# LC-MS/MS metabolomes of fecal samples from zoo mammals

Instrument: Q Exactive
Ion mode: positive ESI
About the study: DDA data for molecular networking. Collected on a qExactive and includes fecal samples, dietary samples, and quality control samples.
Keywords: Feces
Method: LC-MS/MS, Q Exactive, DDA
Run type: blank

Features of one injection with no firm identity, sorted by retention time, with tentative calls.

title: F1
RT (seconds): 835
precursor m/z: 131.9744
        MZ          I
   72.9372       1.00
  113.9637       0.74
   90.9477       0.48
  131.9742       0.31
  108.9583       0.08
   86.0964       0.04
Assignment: Likely inorganic or metal-containing ion.

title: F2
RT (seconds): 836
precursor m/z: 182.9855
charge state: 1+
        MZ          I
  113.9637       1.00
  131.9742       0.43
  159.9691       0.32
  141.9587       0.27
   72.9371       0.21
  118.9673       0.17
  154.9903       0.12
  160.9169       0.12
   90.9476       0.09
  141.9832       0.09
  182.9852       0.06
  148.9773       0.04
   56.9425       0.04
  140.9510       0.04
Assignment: Likely inorganic or metal-containing ion.

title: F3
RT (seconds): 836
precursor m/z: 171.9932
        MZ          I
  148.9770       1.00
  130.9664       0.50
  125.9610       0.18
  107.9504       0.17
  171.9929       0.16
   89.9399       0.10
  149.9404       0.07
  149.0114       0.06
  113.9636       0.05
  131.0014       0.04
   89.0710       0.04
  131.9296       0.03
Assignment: Likely inorganic or metal-containing ion.

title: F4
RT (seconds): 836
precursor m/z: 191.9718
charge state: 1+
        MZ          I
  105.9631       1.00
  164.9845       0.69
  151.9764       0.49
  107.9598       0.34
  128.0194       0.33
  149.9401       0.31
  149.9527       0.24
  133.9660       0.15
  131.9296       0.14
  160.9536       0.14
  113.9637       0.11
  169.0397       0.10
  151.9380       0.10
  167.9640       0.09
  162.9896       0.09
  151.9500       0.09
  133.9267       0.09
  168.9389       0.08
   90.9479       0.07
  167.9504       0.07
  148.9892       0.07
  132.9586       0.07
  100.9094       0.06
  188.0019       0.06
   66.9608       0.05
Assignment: Likely inorganic or metal-containing ion.

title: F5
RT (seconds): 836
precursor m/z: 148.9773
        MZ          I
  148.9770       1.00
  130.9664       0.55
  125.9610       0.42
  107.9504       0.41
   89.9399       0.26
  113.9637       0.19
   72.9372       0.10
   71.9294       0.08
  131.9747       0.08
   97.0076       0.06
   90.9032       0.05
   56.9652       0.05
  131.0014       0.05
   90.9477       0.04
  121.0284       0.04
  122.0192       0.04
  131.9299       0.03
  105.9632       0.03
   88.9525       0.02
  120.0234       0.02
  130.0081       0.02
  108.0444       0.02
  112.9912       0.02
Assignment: Reads as iron adduct ion (FeC2H7NO3+).

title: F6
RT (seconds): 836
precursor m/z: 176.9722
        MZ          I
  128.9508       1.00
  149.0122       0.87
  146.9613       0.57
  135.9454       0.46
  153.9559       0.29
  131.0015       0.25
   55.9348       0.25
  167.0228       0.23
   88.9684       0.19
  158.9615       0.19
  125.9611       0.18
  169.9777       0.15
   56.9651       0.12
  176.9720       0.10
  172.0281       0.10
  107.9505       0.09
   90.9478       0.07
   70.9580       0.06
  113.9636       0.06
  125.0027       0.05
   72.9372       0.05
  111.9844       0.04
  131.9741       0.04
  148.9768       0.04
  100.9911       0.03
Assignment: Likely inorganic or metal-containing ion.

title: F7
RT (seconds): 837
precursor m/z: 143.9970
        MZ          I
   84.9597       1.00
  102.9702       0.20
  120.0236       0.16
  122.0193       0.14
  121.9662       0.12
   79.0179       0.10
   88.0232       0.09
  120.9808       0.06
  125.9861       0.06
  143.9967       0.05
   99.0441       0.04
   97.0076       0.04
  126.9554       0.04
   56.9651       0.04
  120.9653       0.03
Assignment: Likely inorganic or metal-containing ion.

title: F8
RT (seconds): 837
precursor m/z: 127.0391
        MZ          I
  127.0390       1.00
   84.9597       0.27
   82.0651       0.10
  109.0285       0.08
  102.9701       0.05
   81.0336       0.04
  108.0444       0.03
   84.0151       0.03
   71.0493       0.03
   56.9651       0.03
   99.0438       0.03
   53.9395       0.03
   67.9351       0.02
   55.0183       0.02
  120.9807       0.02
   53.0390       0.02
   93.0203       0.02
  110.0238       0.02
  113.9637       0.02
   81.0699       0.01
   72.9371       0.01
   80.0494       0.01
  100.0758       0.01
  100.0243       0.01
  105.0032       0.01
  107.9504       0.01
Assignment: Tentative composition C6H7O3+. A better scan would help confirm this.
